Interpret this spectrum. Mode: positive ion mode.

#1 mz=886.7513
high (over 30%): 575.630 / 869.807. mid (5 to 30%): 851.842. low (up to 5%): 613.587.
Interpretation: Ion formula probably C55H100NO7+. This scan alone may not settle the call. Observed at 26.3 min.

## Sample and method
Mass spectrometer: LTQ Velos ETD
Study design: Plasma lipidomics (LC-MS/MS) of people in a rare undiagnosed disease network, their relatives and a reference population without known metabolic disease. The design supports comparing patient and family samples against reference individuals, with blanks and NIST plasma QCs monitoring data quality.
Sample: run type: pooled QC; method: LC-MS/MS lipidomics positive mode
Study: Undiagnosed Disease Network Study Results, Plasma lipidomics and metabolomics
